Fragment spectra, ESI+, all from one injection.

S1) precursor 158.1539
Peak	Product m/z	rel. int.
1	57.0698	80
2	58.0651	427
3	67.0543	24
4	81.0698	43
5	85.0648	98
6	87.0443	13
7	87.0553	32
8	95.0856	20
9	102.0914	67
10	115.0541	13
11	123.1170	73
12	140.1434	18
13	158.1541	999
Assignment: [M+H]+ of C9H19NO; best candidate, uncertain: 2,2,6,6-Tetramethyl-4-piperidinol, CC1(C)CC(O)CC(C)(C)N1. Estimated probability 0.56. RT 189 s. Collision energy 35.
Peak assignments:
57.0698 = C4H9+ (C5H11NO lost)
58.0651 = C3H8N+ (C6H12O lost)
67.0543 = C5H7+ (C4H13NO lost)
81.0698 = C6H9+ (C3H11NO lost)
85.0648 = C5H9O+ (C4H11N lost)
95.0856 = C7H11+ (C2H9NO lost)
102.0914 = C5H12NO+ (C4H8 lost)
123.1170 = C9H15+ (H2O + NH3 lost)
140.1434 = C9H18N+ (H2O lost)
158.1541 = C9H20NO+ (precursor)
Possible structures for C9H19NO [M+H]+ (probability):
2,2,6,6-Tetramethyl-4-piperidinol, CC1(C)CC(O)CC(C)(C)N1 56%
none of these 44%

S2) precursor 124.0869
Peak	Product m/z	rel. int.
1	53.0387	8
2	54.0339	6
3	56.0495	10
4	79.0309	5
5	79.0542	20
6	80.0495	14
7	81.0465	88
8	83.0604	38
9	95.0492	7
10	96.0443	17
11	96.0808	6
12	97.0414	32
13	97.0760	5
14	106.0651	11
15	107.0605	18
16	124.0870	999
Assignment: Composition C6H10N3+; not identified further. RT 189 s. Collision energy 35.

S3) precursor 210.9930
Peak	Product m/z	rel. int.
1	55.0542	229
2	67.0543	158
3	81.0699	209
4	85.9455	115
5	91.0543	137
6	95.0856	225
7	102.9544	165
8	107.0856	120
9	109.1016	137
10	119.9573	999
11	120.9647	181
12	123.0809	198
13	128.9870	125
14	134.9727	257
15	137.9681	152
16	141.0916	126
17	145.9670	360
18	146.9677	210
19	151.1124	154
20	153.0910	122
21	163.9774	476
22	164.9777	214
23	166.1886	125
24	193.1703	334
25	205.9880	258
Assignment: Likely inorganic or metal-containing ion. Estimated probability 0.80. RT 189 s. Collision energy 35.

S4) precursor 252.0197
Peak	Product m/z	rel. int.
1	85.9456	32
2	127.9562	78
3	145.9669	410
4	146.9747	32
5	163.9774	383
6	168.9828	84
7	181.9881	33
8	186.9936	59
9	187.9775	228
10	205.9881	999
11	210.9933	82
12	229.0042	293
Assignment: Likely inorganic or metal-containing ion. Estimated probability 0.80. RT 190 s. Collision energy 35.

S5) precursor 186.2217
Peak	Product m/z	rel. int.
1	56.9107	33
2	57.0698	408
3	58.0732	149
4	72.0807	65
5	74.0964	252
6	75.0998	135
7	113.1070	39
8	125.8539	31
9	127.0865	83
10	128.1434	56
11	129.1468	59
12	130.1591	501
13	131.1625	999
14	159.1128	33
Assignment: Composition C12H28N+; not identified further. Some main peaks are unassigned, so the spectrum may be mixed. RT 190 s. Collision energy 35.

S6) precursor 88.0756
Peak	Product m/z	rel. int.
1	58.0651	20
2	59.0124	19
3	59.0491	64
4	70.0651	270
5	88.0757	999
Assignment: Composition C4H10NO+; not identified further. This scan alone may not settle the call. Estimated probability 0.98. RT 190 s. Collision energy 35.
Peak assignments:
58.0651 = C3H8N+ (CH2O lost)
59.0491 = C3H7O+ (CH3N lost)
70.0651 = C4H8N+ (H2O lost)
88.0757 = C4H10NO+ (precursor)
Possible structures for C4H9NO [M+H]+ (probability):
1,2-dimethylaziridin-2-ol, CN1CC1(C)O 20%
(1-methylaziridin-2-yl)methanol, CN1CC1CO 5%
3-aminobut-3-en-2-ol, C=C(N)C(C)O 5%
2-(1-Aziridinyl)ethanol, OCCN1CC1 5%
(prop-2-enylamino)methanol, C=CCNCO 3%
none of these 62%

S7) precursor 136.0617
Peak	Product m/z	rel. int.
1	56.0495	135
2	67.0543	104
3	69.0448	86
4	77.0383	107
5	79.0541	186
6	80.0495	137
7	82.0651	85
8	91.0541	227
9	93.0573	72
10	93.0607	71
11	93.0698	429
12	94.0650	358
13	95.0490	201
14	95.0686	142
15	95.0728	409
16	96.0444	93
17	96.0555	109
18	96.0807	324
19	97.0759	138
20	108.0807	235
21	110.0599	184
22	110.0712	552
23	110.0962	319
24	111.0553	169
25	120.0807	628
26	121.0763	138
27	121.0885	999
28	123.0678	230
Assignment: Composition C5H6N5+; not identified further. This scan alone may not settle the call. Some main peaks are unassigned, so the spectrum may be mixed. RT 191 s. Collision energy 35.

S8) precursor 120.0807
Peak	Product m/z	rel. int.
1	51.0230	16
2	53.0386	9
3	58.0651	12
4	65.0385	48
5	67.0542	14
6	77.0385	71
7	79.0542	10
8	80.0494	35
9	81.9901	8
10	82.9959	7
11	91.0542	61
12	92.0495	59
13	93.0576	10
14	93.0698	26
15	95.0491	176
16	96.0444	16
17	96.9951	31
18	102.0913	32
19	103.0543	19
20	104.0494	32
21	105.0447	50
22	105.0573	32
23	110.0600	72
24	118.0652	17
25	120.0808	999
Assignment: Composition C8H10N+; not identified further. Class: Pyridines and derivatives. Estimated probability 1.00. RT 191 s. Collision energy 35.
Peak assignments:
51.0230 = C4H3+ (C4H7N lost)
53.0386 = C4H5+ (C4H5N lost)
65.0385 = C5H5+ (C3H5N lost)
67.0542 = C5H7+ (C3H3N lost)
77.0385 = C6H5+ (C2H5N lost)
79.0542 = C6H7+ (C2H3N lost)
80.0494 = C5H6N+ (C3H4 lost)
91.0542 = C7H7+ (CH3N lost)
92.0495 = C6H6N+ (C2H4 lost)
93.0698 = C7H9+ (HCN lost)
103.0543 = C8H7+ (NH3 lost)
104.0494 = C7H6N+ (CH4 lost)
105.0573 = C7H7N+•
120.0808 = C8H10N+ (precursor)

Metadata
Species: Homo sapiens
MS platform: Thermo Orbitrap Fusion Lumos Tribrid
Material: pre-infusion CD19 CAR-T cells
Clinical group: leukemia
Method: HILIC positive mode
Sample: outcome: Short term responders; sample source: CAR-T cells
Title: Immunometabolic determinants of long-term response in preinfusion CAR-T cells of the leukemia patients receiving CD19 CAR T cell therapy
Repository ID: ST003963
